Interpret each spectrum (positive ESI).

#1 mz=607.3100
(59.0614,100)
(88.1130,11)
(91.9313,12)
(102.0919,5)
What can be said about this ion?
Fragments with one fitting formula: 88.1130 C5H14N+, 59.0614 C2H7N2+. Elutes at 1.9 min.

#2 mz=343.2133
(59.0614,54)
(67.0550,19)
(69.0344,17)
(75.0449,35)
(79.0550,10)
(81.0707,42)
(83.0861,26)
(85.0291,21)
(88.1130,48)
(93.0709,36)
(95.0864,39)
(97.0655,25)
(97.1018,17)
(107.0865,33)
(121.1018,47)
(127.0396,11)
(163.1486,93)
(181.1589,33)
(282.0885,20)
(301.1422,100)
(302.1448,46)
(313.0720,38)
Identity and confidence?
Mass differences fit C6H12O6 to 163.1486. Fragments with one fitting formula: 107.0865 C8H11+, 97.1018 C7H13+, 95.0864 C7H11+, 93.0709 C7H9+, 88.1130 C5H14N+, 85.0291 C4H5O2+, 83.0861 C6H11+, 81.0707 C6H9+, 79.0550 C6H7+, 75.0449 C3H7O2+, 67.0550 C5H7+, 59.0614 C2H7N2+. Elutes at 2.0 min.

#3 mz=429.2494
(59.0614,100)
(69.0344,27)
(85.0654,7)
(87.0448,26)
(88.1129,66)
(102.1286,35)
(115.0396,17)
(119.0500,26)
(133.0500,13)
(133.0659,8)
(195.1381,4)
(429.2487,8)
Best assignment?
Fragments with one fitting formula: 102.1286 C6H16N+, 88.1129 C5H14N+, 87.0448 C4H7O2+, 59.0614 C2H7N2+. Candidate ion formulas, none certain: C23H33N4O4+ (87% of fragment height). Elutes at 2.0 min.

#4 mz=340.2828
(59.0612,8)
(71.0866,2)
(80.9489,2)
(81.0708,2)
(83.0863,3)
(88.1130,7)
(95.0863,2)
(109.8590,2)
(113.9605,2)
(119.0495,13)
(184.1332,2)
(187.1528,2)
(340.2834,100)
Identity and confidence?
Fragments with one fitting formula: 95.0863 C7H11+, 88.1130 C5H14N+, 83.0863 C6H11+, 81.0708 C6H9+, 71.0866 C5H11+, 59.0612 C2H7N2+. Elutes at 2.4 min.

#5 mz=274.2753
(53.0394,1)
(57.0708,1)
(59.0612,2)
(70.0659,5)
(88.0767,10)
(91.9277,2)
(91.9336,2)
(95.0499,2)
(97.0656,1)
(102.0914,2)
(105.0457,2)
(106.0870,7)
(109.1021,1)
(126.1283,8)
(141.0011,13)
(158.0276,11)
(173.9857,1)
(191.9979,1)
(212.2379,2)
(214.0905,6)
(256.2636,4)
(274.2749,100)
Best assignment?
Ion formula C16H36NO2+; adduct and structure open. Elutes at 2.5 min.

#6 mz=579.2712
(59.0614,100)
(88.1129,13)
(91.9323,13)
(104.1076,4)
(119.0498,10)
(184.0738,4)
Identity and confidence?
Fragments with one fitting formula: 88.1129 C5H14N+, 59.0614 C2H7N2+. Elutes at 2.7 min.

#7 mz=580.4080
(84.9121,4)
(86.0973,21) <C5H12N+>
(104.1078,31) <C5H14NO+>
(125.0004,7)
(184.0741,100)
(198.9687,5)
(522.3575,21) <C26H53NO7P+ (loss of C2H6N2)>
(523.3618,5)
Best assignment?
Ion formula probably C28H59N3O7P+. (p = 0.74). Elutes at 3.8 min.

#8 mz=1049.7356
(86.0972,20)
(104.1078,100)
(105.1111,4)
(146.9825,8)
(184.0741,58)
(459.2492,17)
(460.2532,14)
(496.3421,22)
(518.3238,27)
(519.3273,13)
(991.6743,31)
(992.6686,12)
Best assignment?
Fragments with one fitting formula: 104.1078 C5H14NO+, 86.0972 C5H12N+. Often a marker: 104.1078 (choline); isomers are possible. Elutes at 3.9 min.

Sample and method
Organism or sample type: Homo sapiens
MS platform: Q-Exactive
Preparation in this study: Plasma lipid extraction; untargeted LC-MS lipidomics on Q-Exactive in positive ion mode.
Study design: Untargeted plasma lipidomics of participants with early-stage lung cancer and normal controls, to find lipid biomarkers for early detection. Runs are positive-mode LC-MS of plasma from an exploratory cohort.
Clinical group: normal control
Material: plasma
Method: positive mode LC-MS, Q-Exactive
Data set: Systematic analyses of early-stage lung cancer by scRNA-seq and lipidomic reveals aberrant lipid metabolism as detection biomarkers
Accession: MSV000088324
